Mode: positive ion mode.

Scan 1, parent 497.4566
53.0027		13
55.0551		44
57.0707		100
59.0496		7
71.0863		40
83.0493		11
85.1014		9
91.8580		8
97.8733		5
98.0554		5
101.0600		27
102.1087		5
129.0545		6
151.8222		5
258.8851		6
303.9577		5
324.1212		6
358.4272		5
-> Tentative composition C31H61O4+. Likely class: Fatty Acyls. Confidence 0.81. Retention time: 10.0 min.
Peak formulas, by exact mass: m/z 129.0545 C6H9O3+; m/z 101.0600 C5H9O2+; m/z 85.1014 C6H13+; m/z 83.0493 C5H7O+; m/z 71.0863 C5H11+; m/z 59.0496 C3H7O+; m/z 57.0707 C4H9+; m/z 55.0551 C4H7+; m/z 53.0027 C3HO+

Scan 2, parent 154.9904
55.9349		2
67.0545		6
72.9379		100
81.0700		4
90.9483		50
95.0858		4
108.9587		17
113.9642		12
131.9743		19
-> Reads as inorganic or metal-containing ion. Confidence 0.80. Retention time: 10.0 min.

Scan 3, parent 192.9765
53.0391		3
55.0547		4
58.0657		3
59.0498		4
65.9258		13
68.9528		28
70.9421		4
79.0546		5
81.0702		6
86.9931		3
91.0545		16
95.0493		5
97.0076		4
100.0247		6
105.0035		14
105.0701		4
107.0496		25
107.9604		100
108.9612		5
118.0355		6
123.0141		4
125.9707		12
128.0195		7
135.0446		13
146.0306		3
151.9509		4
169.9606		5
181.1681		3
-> No confident match or formula. Retention time: 10.2 min.

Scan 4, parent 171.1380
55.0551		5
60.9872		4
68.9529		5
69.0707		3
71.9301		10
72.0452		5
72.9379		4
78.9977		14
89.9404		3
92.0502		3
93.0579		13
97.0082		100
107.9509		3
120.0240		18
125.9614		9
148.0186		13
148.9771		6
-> Ion C10H19O2+, likely [M+H]+ of C10H18O2; structure open. Some main peaks are unassigned, so the spectrum may be mixed. Retention time: 10.2 min.

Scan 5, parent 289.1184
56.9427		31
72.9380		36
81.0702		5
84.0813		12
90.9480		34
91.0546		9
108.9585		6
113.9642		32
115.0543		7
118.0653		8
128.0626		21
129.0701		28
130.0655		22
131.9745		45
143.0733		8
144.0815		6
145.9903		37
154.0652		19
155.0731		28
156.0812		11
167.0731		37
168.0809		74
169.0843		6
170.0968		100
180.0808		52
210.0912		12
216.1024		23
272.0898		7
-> Tentatively O=C(O)CCC1NC(C(=O)O)Cc2c1[nH]c1ccccc21 or a related isomer (C15H16N2O4, [M+H]+). Confidence 0.51. Retention time: 10.3 min.
Peak formulas, by exact mass: m/z 216.1024 C13H14NO2+; m/z 210.0912 C14H12NO+; m/z 180.0808 C13H10N+; m/z 170.0968 C12H12N+; m/z 168.0809 C12H10N+; m/z 167.0731 C12H9N+•; m/z 156.0812 C11H10N+; m/z 155.0731 C11H9N+•; m/z 154.0652 C11H8N+; m/z 144.0815 C10H10N+; m/z 130.0655 C9H8N+; m/z 129.0701 C10H9+; m/z 128.0626 C10H8+•; m/z 118.0653 C8H8N+; m/z 115.0543 C9H7+; m/z 91.0546 C7H7+; m/z 84.0813 C5H10N+; m/z 81.0702 C6H9+
Candidates for C15H16N2O4 [M+H]+, with the chance of each: O=C(O)CCC1NC(C(=O)O)Cc2c1[nH]c1ccccc21, p=0.37; O=C(O)CCC1(C(=O)O)NCCc2c1[nH]c1ccccc21, p=0.07; not listed, p=0.56

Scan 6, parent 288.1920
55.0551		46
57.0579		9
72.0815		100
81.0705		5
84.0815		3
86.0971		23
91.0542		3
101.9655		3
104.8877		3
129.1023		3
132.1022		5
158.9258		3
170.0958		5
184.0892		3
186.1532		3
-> Tentative composition C13H26N3O4+. The call may need more than this one scan. Confidence 0.82. Retention time: 10.0 min.
Peak formulas, by exact mass: m/z 132.1022 C6H14NO2+; m/z 86.0971 C5H12N+; m/z 81.0705 C6H9+; m/z 72.0815 C4H10N+; m/z 55.0551 C4H7+

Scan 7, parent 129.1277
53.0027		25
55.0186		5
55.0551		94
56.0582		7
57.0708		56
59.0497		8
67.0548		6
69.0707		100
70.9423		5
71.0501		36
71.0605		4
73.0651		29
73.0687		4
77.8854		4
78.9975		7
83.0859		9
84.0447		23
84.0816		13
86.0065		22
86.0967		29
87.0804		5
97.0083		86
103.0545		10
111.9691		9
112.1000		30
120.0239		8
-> Precursor loses C4H8 to 73.0651. Fragments with one fitting formula: 87.0804 C5H11O+, 86.0967 C5H12N+, 83.0859 C6H11+, 73.0651 C4H9O+, 59.0497 C3H7O+. Retention time: 10.0 min.

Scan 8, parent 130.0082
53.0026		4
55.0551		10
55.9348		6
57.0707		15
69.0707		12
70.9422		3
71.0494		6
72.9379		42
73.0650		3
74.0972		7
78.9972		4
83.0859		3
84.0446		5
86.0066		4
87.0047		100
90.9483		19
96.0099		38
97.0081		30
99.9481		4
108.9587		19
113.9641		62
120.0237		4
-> Unassigned. Retention time: 10.3 min.

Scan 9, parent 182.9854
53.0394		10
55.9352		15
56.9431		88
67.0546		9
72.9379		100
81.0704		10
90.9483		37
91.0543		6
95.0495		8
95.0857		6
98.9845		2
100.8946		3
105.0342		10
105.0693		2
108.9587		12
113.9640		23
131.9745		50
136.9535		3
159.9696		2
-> Reads as inorganic or metal-containing ion. Confidence 0.80. Retention time: 10.1 min.

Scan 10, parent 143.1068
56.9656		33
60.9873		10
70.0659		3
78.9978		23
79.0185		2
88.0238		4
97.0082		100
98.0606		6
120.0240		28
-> Tentative composition C8H15O2+. The call may need more than this one scan. Some main peaks are unassigned, so the spectrum may be mixed. Retention time: 10.3 min.

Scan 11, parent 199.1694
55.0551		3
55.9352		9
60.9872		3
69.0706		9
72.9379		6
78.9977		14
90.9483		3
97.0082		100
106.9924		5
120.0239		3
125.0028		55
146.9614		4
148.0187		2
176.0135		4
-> Composition C12H23O2+; not identified further. Another ion of the same compound would help confirm this. Some main peaks are unassigned, so the spectrum may be mixed. Retention time: 10.2 min.

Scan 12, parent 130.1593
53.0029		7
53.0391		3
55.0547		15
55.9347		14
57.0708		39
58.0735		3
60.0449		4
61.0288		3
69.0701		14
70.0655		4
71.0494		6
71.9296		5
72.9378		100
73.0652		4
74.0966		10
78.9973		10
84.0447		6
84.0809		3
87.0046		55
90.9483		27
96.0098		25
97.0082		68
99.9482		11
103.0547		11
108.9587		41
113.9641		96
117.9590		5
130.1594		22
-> Tentative composition C8H20N+. The call may need more than this one scan. Some main peaks are unassigned, so the spectrum may be mixed. Retention time: 10.0 min.

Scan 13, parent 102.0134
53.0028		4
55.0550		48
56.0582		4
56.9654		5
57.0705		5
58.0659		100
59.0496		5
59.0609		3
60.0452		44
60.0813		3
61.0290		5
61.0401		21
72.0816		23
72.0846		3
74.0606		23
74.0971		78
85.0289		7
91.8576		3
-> No confident match or formula. Retention time: 10.0 min.

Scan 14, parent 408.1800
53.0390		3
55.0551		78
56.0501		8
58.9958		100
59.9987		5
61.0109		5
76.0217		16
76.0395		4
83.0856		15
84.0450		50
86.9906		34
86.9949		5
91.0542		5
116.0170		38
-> Ion C16H30N3O7S+, likely [M+H]+ of C16H29N3O7S; structure open. Confidence 0.83. Retention time: 10.1 min.
Peak formulas, by exact mass: m/z 116.0170 C4H6NOS+; m/z 91.0542 C7H7+; m/z 86.9906 C3H3OS+; m/z 84.0450 C4H6NO+; m/z 83.0856 C6H11+; m/z 76.0395 C2H6NO2+; m/z 76.0217 C2H6NS+; m/z 61.0109 C2H5S+; m/z 58.9958 C2H3S+; m/z 56.0501 C3H6N+; m/z 55.0551 C4H7+
Candidates for C16H29N3O7S [M+H]+, with the chance of each: CCCC(CCO)SCC(NC(=O)CCC(N)C(=O)O)C(=O)NCC(=O)O, p=0.15; not listed, p=0.85

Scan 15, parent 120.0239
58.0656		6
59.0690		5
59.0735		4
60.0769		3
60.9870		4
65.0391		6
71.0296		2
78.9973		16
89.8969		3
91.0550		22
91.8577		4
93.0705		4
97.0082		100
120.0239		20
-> No confident match or formula. Retention time: 10.1 min.

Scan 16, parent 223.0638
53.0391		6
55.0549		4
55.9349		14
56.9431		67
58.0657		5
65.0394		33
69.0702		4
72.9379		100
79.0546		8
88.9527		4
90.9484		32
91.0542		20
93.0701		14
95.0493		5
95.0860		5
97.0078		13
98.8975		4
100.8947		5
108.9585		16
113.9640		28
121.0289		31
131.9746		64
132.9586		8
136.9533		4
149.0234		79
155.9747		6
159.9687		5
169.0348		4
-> Likely iron adduct ion: FeC8H15N4+. Confidence 0.82. Retention time: 10.2 min.

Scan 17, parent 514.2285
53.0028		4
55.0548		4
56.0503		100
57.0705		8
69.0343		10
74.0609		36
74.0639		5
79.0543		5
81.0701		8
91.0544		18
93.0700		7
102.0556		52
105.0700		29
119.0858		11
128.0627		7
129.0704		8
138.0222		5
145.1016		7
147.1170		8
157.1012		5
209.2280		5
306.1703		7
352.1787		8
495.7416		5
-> Fragments with one fitting formula: 157.1012 C12H13+, 147.1170 C11H15+, 145.1016 C11H13+, 129.0704 C10H9+, 119.0858 C9H11+, 105.0700 C8H9+, 102.0556 C4H8NO2+, 93.0700 C7H9+, 91.0544 C7H7+, 81.0701 C6H9+, 57.0705 C4H9+. Retention time: 10.3 min.

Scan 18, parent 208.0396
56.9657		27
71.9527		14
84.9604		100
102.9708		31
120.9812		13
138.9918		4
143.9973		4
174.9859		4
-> Reads as inorganic or metal-containing ion. Confidence 0.80. Retention time: 10.2 min.

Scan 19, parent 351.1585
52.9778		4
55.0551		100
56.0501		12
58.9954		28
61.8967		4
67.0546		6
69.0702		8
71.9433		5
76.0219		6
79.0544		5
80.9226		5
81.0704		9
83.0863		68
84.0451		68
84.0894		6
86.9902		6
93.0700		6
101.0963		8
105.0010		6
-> Fragments with one fitting formula: 101.0963 C6H13O+, 93.0700 C7H9+, 81.0704 C6H9+, 79.0544 C6H7+, 69.0702 C5H9+, 67.0546 C5H7+, 56.0501 C3H6N+. Retention time: 10.2 min.

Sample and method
Mass spectrometer: Thermo-Fisher Q-Orbitrap MS/MS
Preparation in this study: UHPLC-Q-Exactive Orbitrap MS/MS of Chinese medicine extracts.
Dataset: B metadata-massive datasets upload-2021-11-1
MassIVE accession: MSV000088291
